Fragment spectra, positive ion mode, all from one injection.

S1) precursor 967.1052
(81.0339,4%) "C5H5O+"
(153.0182,45%) "C7H5O4+"
(277.0341,100%) "C13H9O7+"
(303.0137,13%)
(351.0349,8%) "C15H11O10+"
ID: Likely formula C42H30O27 ([M+H]+, ion C42H31O27+). Class: Tannins. Elutes at 259 s.

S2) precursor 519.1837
(69.0342,10%) "C4H5O+"
(81.0341,10%) "C5H5O+"
(85.0291,3%) "C4H5O2+"
(97.0290,3%) "C5H5O2+"
(99.0446,2%) "C5H7O2+"
(109.0287,8%) "C6H5O2+"
(127.0392,8%)
(145.0495,2%) "C6H9O4+"
(149.0209,2%) "C6H6NaO3+"
(217.0123,1%)
(219.0295,3%) "C11H7O5+"
(235.0237,13%) "C11H7O6+"
(245.0085,4%)
(263.0186,5%) "C12H7O7+"
(273.0032,6%)
(291.0133,7%) "C13H7O8+"
(319.0087,5%)
(347.0760,6%)
(375.0709,13%) "C16H16NaO9+ (C8H16O2 lost)"
(393.1517,21%) "C18H26NaO8+ (C6H6O3 lost)"
(435.0548,3%)
(519.1835,100%) "C24H32NaO11+ precursor"
ID: Best ion formula, uncertain: C24H32NaO11+. Elutes at 281 s.

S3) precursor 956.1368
(127.0392,5%)
(153.0183,100%) "C7H5O4+"
(277.0342,28%) "C13H9O7+"
(303.0135,41%)
(769.0884,11%) "C34H25O21+ (C7H9NO5 lost)"
ID: [M+NH4]+ of C41H30O26; a weak lead is Tellimagrandin II, O=C(OC1OC2COC(=O)c3cc(O)c(O)c(O)c3-c3c(cc(O)c(O)c3O)C(=O)OC2C(OC(=O)c2cc(O)c(O)c(O)c2)C1OC(=O)c1cc(O)c(O)c(O)c1)c1cc(O)c(O)c(O)c1 or something close to it. Class: Tannins. Elutes at 261 s.
Candidates for C41H30O26 [M+NH4]+, with the chance of each: Tellimagrandin II, O=C(OC1OC2COC(=O)c3cc(O)c(O)c(O)c3-c3c(cc(O)c(O)c3O)C(=O)OC2C(OC(=O)c2cc(O)c(O)c(O)c2)C1OC(=O)c1cc(O)c(O)c(O)c1)c1cc(O)c(O)c(O)c1, p=33%; Nupharin A, O=C(OCC1OC(OC(=O)c2cc(O)c(O)c(O)c2)C(OC(=O)c2cc(O)c(O)c(O)c2)C2OC(=O)c3cc(O)c(O)c(O)c3-c3c(cc(O)c(O)c3O)C(=O)OC12)c1cc(O)c(O)c(O)c1, p=17%; Punicafolin, O=C(OC1OC2COC(=O)c3cc(O)c(O)c(O)c3-c3c(cc(O)c(O)c3O)C(=O)OC(C2OC(=O)c2cc(O)c(O)c(O)c2)C1OC(=O)c1cc(O)c(O)c(O)c1)c1cc(O)c(O)c(O)c1, p=5%; O=C1C(O)=CC2C(=O)OC3C(OC(=O)c4cc(O)c(O)c(O)c4)OC(COC(=O)c4cc(O)c(O)c(O)c4)C(OC(=O)c4cc(O)c(O)c(O)c4C2=C1O)C3OC(=O)c1cc(O)c(O)c(O)c1, p=4%; other, p=41%

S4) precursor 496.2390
(69.0342,8%) "C4H5O+"
(84.0813,23%)
(85.0289,6%) "C4H5O2+"
(87.0446,13%) "C4H7O2+"
(97.0289,9%) "C5H5O2+"
(100.0761,4%)
(115.0391,18%) "C5H7O3+"
(124.1123,100%)
(126.1278,35%)
(133.0497,6%) "C5H9O4+"
(142.1226,36%)
(184.1334,7%) "C10H18NO2+"
(186.1487,46%) "C10H20NO2+"
(202.1436,89%) "C10H20NO3+"
(364.1960,38%) "C16H30NO8+ (C5H8O4 lost)"
(496.2390,9%) "C21H38NO12+ precursor"
ID: Composition C21H38NO12+; not identified further. A better scan would help confirm this. Elutes at 246 s.

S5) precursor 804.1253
(81.0340,6%) "C5H5O+"
(108.0446,4%)
(109.0287,5%) "C6H5O2+"
(127.0393,4%)
(153.0183,77%) "C7H5O4+"
(171.0287,4%) "C7H7O5+"
(277.0342,100%) "C13H9O7+"
(297.0603,8%) "C13H13O8+"
(303.0133,25%)
(331.0087,6%)
(617.0778,12%) "C27H21O17+ (C7H9NO5 lost)"
ID: [M+NH4]+ of C34H26O22; a weak lead is O=C(OC1OC2COC(=O)c3cc(O)c(O)c(O)c3-c3c(cc(O)c(O)c3O)C(=O)OC(C2O)C1OC(=O)c1cc(O)c(O)c(O)c1)c1cc(O)c(O)c(O)c1 or something close to it. Class: Tannins. Elutes at 252 s.

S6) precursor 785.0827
(69.0341,7%) "C4H5O+"
(81.0340,20%) "C5H5O+"
(109.0285,21%) "C6H5O2+"
(127.0391,8%)
(221.0081,24%)
(247.0233,6%) "C12H7O6+"
(259.0233,6%) "C13H7O6+"
(275.0187,16%) "C13H7O7+"
(277.0341,72%) "C13H9O7+"
(278.0379,11%)
(279.0391,7%)
(293.0281,5%) "C13H9O8+"
(303.0133,100%)
(304.0163,14%)
(305.0187,8%)
(321.0238,12%) "C14H9O9+"
(337.0190,10%) "C14H9O10+"
(338.0222,7%)
(339.0264,14%)
(447.0549,4%) "C20H15O12+"
(465.0659,7%) "C20H17O13+"
(785.0803,14%) "C34H25O22+ precursor"
ID: Likely formula C34H24O22 ([M+H]+, ion C34H25O22+). Class: Tannins. Elutes at 246 s.
Candidates for C34H24O22 [M+H]+, with the chance of each: Pedunculagin, O=C1OCC2OC(O)C3OC(=O)c4cc(O)c(O)c(O)c4-c4c(cc(O)c(O)c4O)C(=O)OC3C2OC(=O)c2cc(O)c(O)c(O)c2-c2c1cc(O)c(O)c2O, p=30%; other, p=70%

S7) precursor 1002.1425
(81.0342,11%) "C5H5O+"
(99.0444,4%) "C5H7O2+"
(109.0287,10%) "C6H5O2+"
(127.0392,13%)
(223.0242,5%) "C10H7O6+"
(247.0248,5%) "C12H7O6+"
(261.0393,43%) "C13H9O6+"
(263.0206,6%)
(276.0266,4%)
(277.0343,100%) "C13H9O7+"
(291.0137,8%) "C13H7O8+"
(303.0133,78%)
(305.0303,19%) "C14H9O8+"
(319.0079,8%)
(321.0216,4%)
(323.0365,5%)
(333.0245,36%) "C15H9O9+"
(337.0196,5%) "C14H9O10+"
(351.0345,19%) "C15H11O10+"
(495.0774,12%) "C21H19O14+"
(815.0935,75%) "C35H27O23+ (C7H9NO5 lost)"
ID: Likely formula C42H32O28 ([M+NH4]+, ion C42H36NO28+). Class: Tannins. Elutes at 276 s.

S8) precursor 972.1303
(69.0343,5%) "C4H5O+"
(81.0341,13%) "C5H5O+"
(109.0288,13%) "C6H5O2+"
(127.0392,6%)
(153.0182,29%) "C7H5O4+"
(154.0211,4%)
(221.0081,19%)
(259.0240,5%) "C13H7O6+"
(275.0184,11%) "C13H7O7+"
(277.0341,83%) "C13H9O7+"
(278.0376,11%)
(279.0384,6%)
(293.0296,4%) "C13H9O8+"
(303.0134,84%)
(321.0238,18%) "C14H9O9+"
(339.0336,12%) "C14H11O10+"
(447.0558,6%) "C20H15O12+"
(465.0667,9%) "C20H17O13+"
(483.0761,5%) "C20H19O14+"
(785.0826,100%) "C34H25O22+ (C7H9NO5 lost)"
ID: [M+NH4]+ of C41H30O27; a weak lead is O=C(O)CC1C(=O)Oc2c(O)c(O)cc3c2C1C(O)C(=O)OC1C2COC(=O)c4cc(O)c(O)c(O)c4-c4c(cc(O)c(O)c4O)C(=O)OC1C(OC3=O)C(OC(=O)c1cc(O)c(O)c(O)c1)O2 or something close to it. Class: Tannins. Elutes at 245 s.
Candidates for C41H30O27 [M+NH4]+, with the chance of each: Chebulagic acid, O=C(O)CC1C(=O)OC2C3COC(=O)c4cc(O)c(O)c(O)c4-c4c(cc(O)c(O)c4O)C(=O)OC2C(OC(=O)c2cc(O)c(O)c4c2C1C(O)C(=O)O4)C(OC(=O)c1cc(O)c(O)c(O)c1)O3, p=30%; O=COCC1C(=O)OC2C3COC(=O)c4cc(O)c(O)c(O)c4-c4c(cc(O)c(O)c4O)C(=O)OC2C(OC(=O)c2cc(O)c(O)c4c2C1C(O)C(=O)O4)C(OC(=O)c1cc(O)c(O)c(O)c1)O3, p=7%; O=C(O)CC1C(=O)OC2C3COC(=O)c4cc(c(O)c(O)c4O)-c4c(cc(O)c(O)c4O)C(=O)OC2C(OC(=O)c2cc(O)c(O)c4c2C1C(O)C(=O)O4)C(OC(=O)c1cc(O)c(O)c(O)c1)O3, p=7%; O=C(O)CC1C(=O)OC2C3COC(=O)c4cc(O)c(O)c(O)c4-c4c(cc(O)c(O)c4O)C(=O)OC2C(OC(=O)c2cc(O)c(O)c4c2C1C(C(=O)O)O4)C(OC(=O)c1cc(O)c(O)c(O)c1)O3, p=7%; O=C(O)CC1C(=O)Oc2c(O)c(O)cc3c2C1C(O)C(=O)OC1C2COC(=O)c4cc(O)c(O)c(O)c4-c4c(cc(O)c(O)c4O)C(=O)OC1C(OC3=O)C(OC(=O)c1cc(O)c(O)c(O)c1)O2, p=7%; other, p=42%

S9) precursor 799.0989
(69.0342,10%) "C4H5O+"
(81.0341,30%) "C5H5O+"
(109.0288,22%) "C6H5O2+"
(127.0391,10%)
(221.0077,14%)
(235.0232,13%) "C11H7O6+"
(247.0234,4%) "C12H7O6+"
(275.0183,29%) "C13H7O7+"
(276.0254,6%)
(277.0342,54%) "C13H9O7+"
(289.0345,12%) "C14H9O7+"
(303.0133,100%)
(304.0171,8%)
(305.0182,7%)
(321.0235,6%) "C14H9O9+"
(335.0402,6%) "C15H11O9+"
(351.0334,8%) "C15H11O10+"
(352.0394,4%)
(353.0472,11%)
(447.0561,6%) "C20H15O12+"
(479.0793,7%)
(799.0969,24%) "C35H27O22+ precursor"
ID: Likely formula C35H26O22 ([M+H]+, ion C35H27O22+). Class: Tannins. Elutes at 266 s.

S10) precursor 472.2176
(125.0962,16%) "C8H13O+"
(250.1434,10%) "C14H20NO3+"
(310.1647,100%) "C16H24NO5+ (C6H10O5 lost)"
ID: Best ion formula, uncertain: C22H34NO10+. Elutes at 246 s.

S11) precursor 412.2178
(69.0342,16%) "C4H5O+"
(85.0289,30%) "C4H5O2+"
(87.0446,34%) "C4H7O2+"
(97.0288,30%) "C5H5O2+"
(115.0392,89%) "C5H7O3+"
(127.0391,12%)
(133.0496,100%) "C5H9O4+"
(145.0495,31%) "C6H9O4+"
(150.0761,13%) "C5H12NO4+"
(163.0599,8%) "C6H11O5+"
(167.1067,4%) "C10H15O2+"
ID: [M+NH4]+ of C17H30O10; a weak lead is CC(C)=CCCOC1OC(COC2OCC(O)(CO)C2O)C(O)C(O)C1O or something close to it. Class: Fatty Acyls. Elutes at 255 s.

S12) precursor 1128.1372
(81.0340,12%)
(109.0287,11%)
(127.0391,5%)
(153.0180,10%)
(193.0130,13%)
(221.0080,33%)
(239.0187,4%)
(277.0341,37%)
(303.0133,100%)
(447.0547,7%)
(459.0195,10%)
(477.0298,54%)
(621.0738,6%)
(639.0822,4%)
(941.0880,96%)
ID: By mass alone: 109.0287 C6H5O2+, 81.0340 C5H5O+. No formula scored well. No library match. Elutes at 250 s.

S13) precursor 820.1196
(81.0340,4%) "C5H5O+"
(109.0286,10%) "C6H5O2+"
(153.0182,100%) "C7H5O4+"
(277.0341,9%) "C13H9O7+"
(278.0385,5%)
(337.0171,5%)
(445.0394,19%) "C20H13O12+"
(463.0506,13%) "C20H15O13+"
(615.0589,4%)
(633.0704,11%) "C27H21O18+ (C7H9NO5 lost)"
ID: [M+NH4]+ of C34H26O23; a weak lead is Mallorepanin, O=C(OC1OC2COC(=O)c3cc(O)c(O)c(O)c3-c3c(cc(O)c(Oc4c(C(=O)O)cc(O)c(O)c4O)c3O)C(=O)OC(C2O)C1O)c1cc(O)c(O)c(O)c1 or something close to it. Class: Tannins. Elutes at 254 s.

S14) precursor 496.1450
(97.0288,4%) "C5H5O2+"
(127.0391,7%)
(153.0182,100%) "C7H5O4+"
(171.0287,28%) "C7H7O5+"
(297.0604,29%) "C13H13O8+ (C9H13NO4 lost)"
(315.0709,26%) "C13H15O9+ (C9H11NO3 lost)"
ID: [M+NH4]+ of C22H22O12; a weak lead is O=C(O)C=Cc1ccc(OC2OC(COC(=O)c3cc(O)c(O)c(O)c3)C(O)C(O)C2O)cc1 or something close to it. Elutes at 256 s.
Candidates for C22H22O12 [M+NH4]+, with the chance of each: O=C(O)C=Cc1ccc(OC2OC(COC(=O)c3cc(O)c(O)c(O)c3)C(O)C(O)C2O)cc1, p=34%; other, p=66%

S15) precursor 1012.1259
(81.0341,13%) "C5H5O+"
(109.0286,10%) "C6H5O2+"
(127.0392,6%)
(153.0181,10%) "C7H5O4+"
(277.0338,47%) "C13H9O7+"
(303.0133,71%)
(319.0077,6%)
(337.0189,50%) "C14H9O10+"
(463.0491,14%)
(481.0598,10%)
(783.0662,100%)
ID: Best ion formula, uncertain: C41H35NNaO28+. Another ion of the same compound would help confirm this. Elutes at 247 s.

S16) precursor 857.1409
(81.0341,5%) "C5H5O+"
(277.0342,100%) "C13H9O7+"
(303.0134,18%)
(393.0814,13%) "C18H17O10+"
ID: Likely formula C38H32O23 ([M+H]+, ion C38H33O23+). Class: Tannins. Elutes at 281 s.

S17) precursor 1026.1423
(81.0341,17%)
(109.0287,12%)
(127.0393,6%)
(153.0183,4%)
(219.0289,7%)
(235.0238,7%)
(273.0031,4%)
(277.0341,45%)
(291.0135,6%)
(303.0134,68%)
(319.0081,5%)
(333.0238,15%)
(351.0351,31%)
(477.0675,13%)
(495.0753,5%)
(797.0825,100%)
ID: By mass alone: 109.0287 C6H5O2+, 81.0341 C5H5O+. No formula scored well. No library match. Elutes at 273 s.

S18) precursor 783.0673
(69.0342,12%) "C4H5O+"
(81.0341,28%) "C5H5O+"
(109.0288,20%) "C6H5O2+"
(127.0391,11%)
(219.0286,4%) "C11H7O5+"
(235.0239,9%) "C11H7O6+"
(245.0080,5%)
(263.0186,4%) "C12H7O7+"
(273.0034,6%)
(275.0183,8%) "C13H7O7+"
(276.0264,5%)
(277.0341,64%) "C13H9O7+"
(300.9982,5%)
(303.0134,100%)
(319.0085,11%)
(337.0188,71%) "C14H9O10+"
(407.0215,5%)
(463.0508,13%) "C20H15O13+"
(481.0612,7%)
(783.0665,14%) "C34H23O22+ precursor"
ID: Likely formula C34H22O22 ([M+H]+, ion C34H23O22+). Class: Tannins. Elutes at 254 s.

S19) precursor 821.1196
(69.0342,24%) "C4H5O+"
(81.0341,30%) "C5H5O+"
(99.0446,5%) "C5H7O2+"
(109.0288,16%) "C6H5O2+"
(127.0392,21%)
(145.0496,8%) "C6H9O4+"
(235.0240,12%) "C11H7O6+"
(245.0075,4%)
(263.0190,6%) "C12H7O7+"
(273.0043,5%)
(277.0351,10%) "C13H9O7+"
(291.0136,6%) "C13H7O8+"
(303.0134,100%)
(303.0480,5%)
(319.0085,6%)
(347.0750,5%) "C17H15O8+"
(375.0728,13%) "C18H15O9+"
(473.1080,4%) "C23H21O11+"
(501.1010,8%) "C24H21O12+"
(519.1141,20%)
(745.7084,4%)
ID: Best ion formula, uncertain: C38H29O21+. Class: Tannins. Elutes at 282 s.

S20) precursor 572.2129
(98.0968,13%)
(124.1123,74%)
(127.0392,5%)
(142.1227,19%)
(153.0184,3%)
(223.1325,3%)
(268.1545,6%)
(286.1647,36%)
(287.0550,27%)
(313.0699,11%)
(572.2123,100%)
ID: Formula candidates: C29H34NO11+ (87% of fragment height). Under C29H34NO11+: assigned ions: 313.0699 C17H13O6+, 287.0550 C15H11O6+, 286.1647 C14H24NO5+, 268.1545 C14H22NO4+, 223.1325 C13H19O3+, 153.0184 C7H5O4+. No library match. Elutes at 276 s.

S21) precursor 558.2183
(85.0653,6%) "C5H9O+"
(127.0391,5%)
(153.0182,100%) "C7H5O4+"
(171.0288,23%) "C7H7O5+"
(191.1066,6%) "C12H15O2+"
(209.1172,10%) "C12H17O3+"
(227.1276,15%) "C12H19O4+"
(297.0604,13%) "C13H13O8+"
(315.0710,39%) "C13H15O9+"
ID: [M+NH4]+ of C25H32O13; a weak lead is CC(C=CCC1C(=O)CCC1CC(=O)O)OC1OC(COC(=O)c2cc(O)c(O)c(O)c2)C(O)C(O)C1O or something close to it. Class: Fatty Acyls. Elutes at 260 s.
Candidates for C25H32O13 [M+NH4]+, with the chance of each: O=C(O)CC1CCC(=O)C1CC=CCCOC1OC(COC(=O)c2cc(O)c(O)c(O)c2)C(O)C(O)C1O, p=16%; CC(C=CCC1C(=O)CCC1CC(=O)O)OC1OC(COC(=O)c2cc(O)c(O)c(O)c2)C(O)C(O)C1O, p=4%; other, p=80%

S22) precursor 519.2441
(109.0287,6%) "C6H5O2+"
(127.0391,100%)
(167.1431,5%) "C11H19O+"
(195.1380,16%) "C12H19O2+"
(213.1485,11%) "C12H21O3+"
(357.1906,4%) "C18H29O7+ (C6H10O5 lost)"
ID: Best ion formula, uncertain: C24H39O12+. The call may need more than this one scan. Elutes at 278 s.
Candidates for C24H38O12 [M+H]+, with the chance of each: O=C(OCCOCCOCCOCCO)c1ccc(C(=O)OCCOCCOCCOCCO)cc1, p=21%; O=C(OCCOCCOCCOCCO)c1ccccc1C(=O)OCCOCCOCCOCCO, p=8%; other, p=71%

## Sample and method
Sample origin: Punica granatum
Mass spectrometer: Orbitrap Fusion
Material: leaf
Setting: botanical garden, adult live plants
Title: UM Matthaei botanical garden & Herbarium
Tags: Plant peptides
